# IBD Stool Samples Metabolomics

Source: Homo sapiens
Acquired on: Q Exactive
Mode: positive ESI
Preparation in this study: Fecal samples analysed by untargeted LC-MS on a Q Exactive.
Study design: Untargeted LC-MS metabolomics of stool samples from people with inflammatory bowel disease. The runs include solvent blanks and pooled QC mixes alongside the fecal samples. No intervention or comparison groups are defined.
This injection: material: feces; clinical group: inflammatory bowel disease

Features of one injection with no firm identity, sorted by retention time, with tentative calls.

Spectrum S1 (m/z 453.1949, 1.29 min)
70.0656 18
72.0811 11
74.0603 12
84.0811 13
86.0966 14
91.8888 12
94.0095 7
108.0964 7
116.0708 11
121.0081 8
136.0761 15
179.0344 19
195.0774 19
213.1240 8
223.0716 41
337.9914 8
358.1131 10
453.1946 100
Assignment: Low-mass fragments fit 136.0761 C8H10NO+, 116.0708 C5H10NO2+, 86.0966 C5H12N+, 84.0811 C5H10N+, 74.0603 C3H8NO+, 72.0811 C4H10N+, 70.0656 C4H8N+.

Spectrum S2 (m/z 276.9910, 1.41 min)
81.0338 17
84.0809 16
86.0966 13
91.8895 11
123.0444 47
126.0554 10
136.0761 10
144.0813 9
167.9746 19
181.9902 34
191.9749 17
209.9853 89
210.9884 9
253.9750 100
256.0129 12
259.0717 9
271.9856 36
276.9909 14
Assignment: Unknown.

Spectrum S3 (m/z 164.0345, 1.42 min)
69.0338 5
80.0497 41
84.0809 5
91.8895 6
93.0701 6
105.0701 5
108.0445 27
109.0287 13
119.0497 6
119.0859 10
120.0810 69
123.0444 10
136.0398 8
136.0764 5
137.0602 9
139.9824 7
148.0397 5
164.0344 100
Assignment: Best ion formula, uncertain: C8H6NO3+.

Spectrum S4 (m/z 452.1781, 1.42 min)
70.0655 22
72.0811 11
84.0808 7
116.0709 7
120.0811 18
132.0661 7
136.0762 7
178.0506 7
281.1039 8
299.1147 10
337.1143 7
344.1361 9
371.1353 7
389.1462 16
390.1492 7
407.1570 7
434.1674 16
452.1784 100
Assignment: Best ion formula, uncertain: C19H26N5O8+.
Fragment ions: 70.0655: C4H8N+ | 72.0811: C4H10N+ | 84.0808: C5H10N+ | 116.0709: C5H10NO2+ | 120.0811: C8H10N+ | 132.0661: C5H10NO3+ | 136.0762: C8H10NO+ | 178.0506: C9H8NO3+ | 299.1147: C15H15N4O3+ | 337.1143: C14H17N4O6+ | 344.1361: C16H18N5O4+ | 371.1353: C18H19N4O5+ (CH7NO3 lost) | 389.1462: C18H21N4O6+ (CH5NO2 lost) | 407.1570: C18H23N4O7+ (CH3NO lost) | 434.1674: C19H24N5O7+ (H2O lost) | 452.1784: C19H26N5O8+ precursor

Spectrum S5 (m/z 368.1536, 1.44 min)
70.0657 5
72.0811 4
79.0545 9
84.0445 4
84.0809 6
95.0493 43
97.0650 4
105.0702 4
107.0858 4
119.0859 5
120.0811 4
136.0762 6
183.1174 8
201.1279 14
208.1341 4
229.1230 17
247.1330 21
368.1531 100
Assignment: Candidate ion formulas, none certain: C18H26NO5S+ (score 0.55, explains 100%). The first would be C18H25NO5S as [M+H]+. Under C18H26NO5S+: fragment formulas: 247.1330 C15H19O3+, 229.1230 C15H17O2+, 208.1341 C12H18NO2+, 201.1279 C14H17O+, 183.1174 C14H15+, 136.0762 C8H10NO+, 120.0811 C8H10N+, 119.0859 C9H11+, 107.0858 C8H11+, 105.0702 C8H9+, 97.0650 C6H9O+, 95.0493 C6H7O+, 84.0809 C5H10N+, 84.0445 C4H6NO+, 79.0545 C6H7+, 72.0811 C4H10N+, 70.0657 C4H8N+.

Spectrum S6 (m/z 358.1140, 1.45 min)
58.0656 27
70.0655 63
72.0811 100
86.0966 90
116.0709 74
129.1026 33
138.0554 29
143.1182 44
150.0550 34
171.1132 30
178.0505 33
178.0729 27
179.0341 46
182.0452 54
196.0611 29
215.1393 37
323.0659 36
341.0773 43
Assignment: Best ion formula, uncertain: C15H20NO9+. Another ion of the same compound would help confirm this.
Fragment ions: 58.0656: C3H8N+ | 70.0655: C4H8N+ | 72.0811: C4H10N+ | 86.0966: C5H12N+ | 116.0709: C5H10NO2+ | 138.0554: C7H8NO2+ | 150.0550: C8H8NO2+ | 178.0505: C9H8NO3+ | 179.0341: C9H7O4+ | 182.0452: C8H8NO4+ | 196.0611: C9H10NO4+

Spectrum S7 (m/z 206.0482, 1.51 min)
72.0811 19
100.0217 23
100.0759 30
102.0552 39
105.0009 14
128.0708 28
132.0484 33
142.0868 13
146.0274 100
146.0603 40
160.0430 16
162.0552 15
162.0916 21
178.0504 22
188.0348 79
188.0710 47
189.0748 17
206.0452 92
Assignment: Losses from the precursor: CH2O2 to 160.0430, C2H4O2 to 146.0274, C2H2O3 to 132.0484. Low-mass fragments fit 142.0868 C7H12NO2+, 128.0708 C6H10NO2+, 102.0552 C4H8NO2+, 100.0759 C5H10NO+, 72.0811 C4H10N+.

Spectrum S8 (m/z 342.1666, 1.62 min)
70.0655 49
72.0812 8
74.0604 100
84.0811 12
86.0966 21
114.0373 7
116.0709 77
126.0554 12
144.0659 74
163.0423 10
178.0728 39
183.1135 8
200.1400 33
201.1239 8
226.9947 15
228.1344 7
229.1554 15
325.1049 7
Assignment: Best ion formula, uncertain: C15H24N3O6+. Likely class: Carboxylic acids and derivatives.
Fragment ions: 70.0655: C4H8N+ | 72.0812: C4H10N+ | 74.0604: C3H8NO+ | 84.0811: C5H10N+ | 86.0966: C5H12N+ | 116.0709: C5H10NO2+ | 126.0554: C6H8NO2+ | 144.0659: C6H10NO3+ | 183.1135: C9H15N2O2+ | 200.1400: C9H18N3O2+ | 201.1239: C9H17N2O3+ | 228.1344: C10H18N3O3+ | 229.1554: C11H21N2O3+

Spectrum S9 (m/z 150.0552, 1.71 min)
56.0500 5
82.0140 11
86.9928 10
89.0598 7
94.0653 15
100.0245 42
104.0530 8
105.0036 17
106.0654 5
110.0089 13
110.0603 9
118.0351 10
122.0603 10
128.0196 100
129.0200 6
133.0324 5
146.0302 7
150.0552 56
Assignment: Best ion formula, uncertain: C8H8NO2+. Another ion of the same compound would help confirm this. Some main peaks are unassigned, so the spectrum may be mixed.

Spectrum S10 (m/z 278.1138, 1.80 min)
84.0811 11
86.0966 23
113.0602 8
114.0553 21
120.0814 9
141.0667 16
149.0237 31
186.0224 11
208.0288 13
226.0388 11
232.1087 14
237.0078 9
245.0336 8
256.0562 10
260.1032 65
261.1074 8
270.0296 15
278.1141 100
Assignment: Likely formula C13H15N3O4 ([M+H]+, ion C13H16N3O4+).
Fragment ions: 84.0811: C5H10N+ | 86.0966: C5H12N+ | 113.0602: C6H9O2+ | 114.0553: C5H8NO2+ | 120.0814: C8H10N+ | 141.0667: C6H9N2O2+ | 149.0237: C8H5O3+ | 232.1087: C12H14N3O2+ (CH2O2 lost) | 260.1032: C13H14N3O3+ (H2O lost) | 278.1141: C13H16N3O4+ precursor
Possible structures for C13H15N3O4 [M+H]+ (probability): 3-hydroxy-5-nitro-3-piperidin-1-yl-1H-indol-2-one, O=C1Nc2ccc([N+](=O)[O-])cc2C1(O)N1CCCCC1 0.21 | something else 0.79

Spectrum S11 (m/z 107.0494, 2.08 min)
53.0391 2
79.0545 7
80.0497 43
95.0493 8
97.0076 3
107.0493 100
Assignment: Ion formula C7H7O+; adduct and structure open. May be an in-source fragment.

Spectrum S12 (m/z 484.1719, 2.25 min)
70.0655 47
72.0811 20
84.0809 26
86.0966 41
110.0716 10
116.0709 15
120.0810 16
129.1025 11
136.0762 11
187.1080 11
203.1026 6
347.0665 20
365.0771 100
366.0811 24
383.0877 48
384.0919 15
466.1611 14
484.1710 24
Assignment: Candidate ion formulas, none certain: C24H26N3O8+ (score 0.74, explains 85%). The first would be C24H25N3O8 as [M+H]+. Under C24H26N3O8+: fragment formulas: 466.1611 C24H24N3O7+, 383.0877 C19H15N2O7+, 365.0771 C19H13N2O6+, 203.1026 C8H15N2O4+, 187.1080 C8H15N2O3+, 136.0762 C8H10NO+, 129.1025 C6H13N2O+, 120.0810 C8H10N+, 116.0709 C5H10NO2+, 110.0716 C5H8N3+, 86.0966 C5H12N+, 84.0809 C5H10N+, 72.0811 C4H10N+, 70.0655 C4H8N+. Losses from the precursor: H2O to 466.1611.

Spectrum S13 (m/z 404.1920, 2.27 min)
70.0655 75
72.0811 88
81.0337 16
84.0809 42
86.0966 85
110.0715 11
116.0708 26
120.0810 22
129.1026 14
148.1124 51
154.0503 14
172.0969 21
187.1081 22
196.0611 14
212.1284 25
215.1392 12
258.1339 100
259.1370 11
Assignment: Best ion formula, uncertain: C18H30NO9+.
Fragment ions: 70.0655: C4H8N+ | 72.0811: C4H10N+ | 81.0337: C5H5O+ | 84.0809: C5H10N+ | 86.0966: C5H12N+ | 116.0708: C5H10NO2+ | 120.0810: C8H10N+ | 148.1124: C10H14N+ | 154.0503: C7H8NO3+ | 172.0969: C8H14NO3+ | 196.0611: C9H10NO4+ | 212.1284: C11H18NO3+ | 258.1339: C12H20NO5+

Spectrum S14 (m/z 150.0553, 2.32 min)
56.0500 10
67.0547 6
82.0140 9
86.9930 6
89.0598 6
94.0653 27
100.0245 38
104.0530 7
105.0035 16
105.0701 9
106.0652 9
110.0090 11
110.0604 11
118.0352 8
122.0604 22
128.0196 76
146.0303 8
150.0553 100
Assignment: Ion formula C8H8NO2+; adduct and structure open. This scan alone may not settle the call.

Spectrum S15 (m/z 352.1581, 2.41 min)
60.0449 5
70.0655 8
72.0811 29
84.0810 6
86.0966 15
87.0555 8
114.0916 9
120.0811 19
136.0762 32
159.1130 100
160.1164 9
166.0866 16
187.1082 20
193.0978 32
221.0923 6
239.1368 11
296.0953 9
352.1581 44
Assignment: Low-mass fragments fit 166.0866 C9H12NO2+, 159.1130 C7H15N2O2+, 136.0762 C8H10NO+, 120.0811 C8H10N+, 114.0916 C6H12NO+, 87.0555 C3H7N2O+, 86.0966 C5H12N+, 84.0810 C5H10N+, 72.0811 C4H10N+, 70.0655 C4H8N+, 60.0449 C2H6NO+.

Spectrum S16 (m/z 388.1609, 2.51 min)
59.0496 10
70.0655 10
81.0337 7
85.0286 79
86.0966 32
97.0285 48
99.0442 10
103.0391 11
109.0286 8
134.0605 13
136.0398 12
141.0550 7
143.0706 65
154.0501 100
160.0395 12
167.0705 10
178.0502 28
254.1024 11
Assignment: Ion formula C17H26NO9+; adduct and structure open. Likely class: Organooxygen compounds. This scan alone may not settle the call.
Fragment ions: 59.0496: C3H7O+ | 81.0337: C5H5O+ | 85.0286: C4H5O2+ | 97.0285: C5H5O2+ | 99.0442: C5H7O2+ | 103.0391: C4H7O3+ | 109.0286: C6H5O2+ | 141.0550: C7H9O3+ | 143.0706: C7H11O3+ | 154.0501: C7H8NO3+ | 160.0395: C9H6NO2+ | 167.0705: C9H11O3+ | 178.0502: C9H8NO3+ | 254.1024: C12H16NO5+

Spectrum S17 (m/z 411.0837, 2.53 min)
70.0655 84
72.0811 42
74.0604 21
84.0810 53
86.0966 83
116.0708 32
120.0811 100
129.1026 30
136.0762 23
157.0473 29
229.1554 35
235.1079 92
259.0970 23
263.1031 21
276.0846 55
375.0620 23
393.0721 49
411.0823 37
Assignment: Candidate ion formulas, none certain: C12H21N4O8P2+ (score 0.09, explains 92%). Losses from the precursor: 2 H2O to 375.0620. Low-mass fragments fit 136.0762 C8H10NO+, 129.1026 C6H13N2O+, 120.0811 C8H10N+, 116.0708 C5H10NO2+, 86.0966 C5H12N+, 84.0810 C5H10N+, 74.0604 C3H8NO+, 72.0811 C4H10N+, 70.0655 C4H8N+.

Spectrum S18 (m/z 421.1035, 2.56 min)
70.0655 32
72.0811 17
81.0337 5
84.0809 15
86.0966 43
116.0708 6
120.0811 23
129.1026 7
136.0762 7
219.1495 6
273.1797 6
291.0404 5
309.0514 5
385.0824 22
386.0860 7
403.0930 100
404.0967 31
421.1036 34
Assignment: [M+H]+ of C22H16N2O7; a weak lead is C.I. Disperse Blue 27, O=C1c2c(O)ccc(Nc3ccc(CCO)cc3)c2C(=O)c2c([N+](=O)[O-])ccc(O)c21 or something close to it.
Fragment ions: 70.0655: C4H8N+ | 81.0337: C5H5O+ | 120.0811: C8H10N+ | 136.0762: C8H10NO+ | 309.0514: C16H9N2O5+ | 385.0824: C22H13N2O5+ (2 H2O lost) | 403.0930: C22H15N2O6+ (H2O lost) | 421.1036: C22H17N2O7+ precursor
Possible structures for C22H16N2O7 [M+H]+ (probability): C.I. Disperse Blue 27, O=C1c2c(O)ccc(Nc3ccc(CCO)cc3)c2C(=O)c2c([N+](=O)[O-])ccc(O)c21 0.10 | something else 0.90

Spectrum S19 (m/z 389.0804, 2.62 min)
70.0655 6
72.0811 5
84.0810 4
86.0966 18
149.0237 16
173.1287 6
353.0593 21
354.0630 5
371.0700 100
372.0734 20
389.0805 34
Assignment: Candidate ion formulas, none certain: C18H17N2O6S+ (score 0.85, explains 82%). The first would be C18H16N2O6S as [M+H]+. Under C18H17N2O6S+: peaks explained: 371.0700 C18H15N2O5S+, 353.0593 C18H13N2O4S+, 149.0237 C8H5O3+, 84.0810 C5H10N+, 72.0811 C4H10N+, 70.0655 C4H8N+. Losses from the precursor: H2O to 371.0700, 2 H2O to 353.0593.

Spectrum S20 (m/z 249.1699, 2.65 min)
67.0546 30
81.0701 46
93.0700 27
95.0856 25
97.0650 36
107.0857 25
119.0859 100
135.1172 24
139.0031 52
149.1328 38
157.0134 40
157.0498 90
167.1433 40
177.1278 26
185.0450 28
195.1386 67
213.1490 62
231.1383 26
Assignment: Best ion formula, uncertain: C12H25O5+.
Fragment ions: 67.0546: C5H7+ | 81.0701: C6H9+ | 93.0700: C7H9+ | 95.0856: C7H11+ | 97.0650: C6H9O+ | 107.0857: C8H11+ | 119.0859: C9H11+ | 135.1172: C10H15+ | 149.1328: C11H17+ | 167.1433: C11H19O+ (CH6O4 lost) | 177.1278: C12H17O+ (H8O4 lost) | 195.1386: C12H19O2+ (3 H2O lost) | 213.1490: C12H21O3+ (2 H2O lost)

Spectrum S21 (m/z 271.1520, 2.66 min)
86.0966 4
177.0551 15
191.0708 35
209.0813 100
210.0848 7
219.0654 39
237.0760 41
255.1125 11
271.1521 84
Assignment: Best ion formula, uncertain: C12H24NaO5+. Another ion of the same compound would help confirm this. Some main peaks are unassigned, so the spectrum may be mixed.

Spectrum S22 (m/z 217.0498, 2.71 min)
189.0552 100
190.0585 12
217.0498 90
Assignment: Best ion formula, uncertain: C12H9O4+.
Fragment ions: 189.0552: C11H9O3+ (CO lost) | 217.0498: C12H9O4+ precursor

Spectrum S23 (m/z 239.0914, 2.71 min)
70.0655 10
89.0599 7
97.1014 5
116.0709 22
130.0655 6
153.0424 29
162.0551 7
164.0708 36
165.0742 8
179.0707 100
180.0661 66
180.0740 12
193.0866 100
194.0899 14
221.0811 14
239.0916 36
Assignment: Likely formula C12H14O5 ([M+H]+, ion C12H15O5+).
Fragment ions: 89.0599: C4H9O2+ | 179.0707: C10H11O3+ (C2H4O2 lost) | 193.0866: C11H13O3+ (CH2O2 lost) | 221.0811: C12H13O4+ (H2O lost) | 239.0916: C12H15O5+ precursor
Possible structures for C12H14O5 [M+H]+ (probability): 3-(4-methoxyphenyl)pentanedioic acid, COc1ccc(C(CC(=O)O)CC(=O)O)cc1 0.21 | 3-carboxy-4-methyl-5-propylene-2-furanpropanoic acid, CC=Cc1oc(CCC(=O)O)c(C(=O)O)c1C 0.09 | 3,4-dimethyl-5-carboxyethyl-2-furanacrylic acid, Cc1c(C=CC(=O)O)oc(CCC(=O)O)c1C 0.07 | something else 0.63

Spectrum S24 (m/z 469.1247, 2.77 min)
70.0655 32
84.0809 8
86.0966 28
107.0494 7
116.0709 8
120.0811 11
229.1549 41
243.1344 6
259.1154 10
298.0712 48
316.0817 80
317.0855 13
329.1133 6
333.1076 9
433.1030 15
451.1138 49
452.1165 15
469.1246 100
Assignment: Candidate ion formulas, none certain: C15H25N4O11S+ (score 0.10, explains 91%). Losses from the precursor: H2O to 451.1138, 2 H2O to 433.1030. Low-mass fragments fit 120.0811 C8H10N+, 116.0709 C5H10NO2+, 107.0494 C7H7O+, 86.0966 C5H12N+, 84.0809 C5H10N+, 70.0655 C4H8N+.

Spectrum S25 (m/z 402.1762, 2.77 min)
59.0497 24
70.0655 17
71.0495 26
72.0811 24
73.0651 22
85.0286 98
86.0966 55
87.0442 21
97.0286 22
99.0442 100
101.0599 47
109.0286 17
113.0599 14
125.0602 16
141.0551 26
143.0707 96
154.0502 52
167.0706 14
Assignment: Best ion formula, uncertain: C18H28NO9+.
Fragment ions: 59.0497: C3H7O+ | 71.0495: C4H7O+ | 73.0651: C4H9O+ | 85.0286: C4H5O2+ | 87.0442: C4H7O2+ | 97.0286: C5H5O2+ | 99.0442: C5H7O2+ | 101.0599: C5H9O2+ | 109.0286: C6H5O2+ | 113.0599: C6H9O2+ | 125.0602: C7H9O2+ | 141.0551: C7H9O3+ | 143.0707: C7H11O3+ | 154.0502: C7H8NO3+ | 167.0706: C9H11O3+
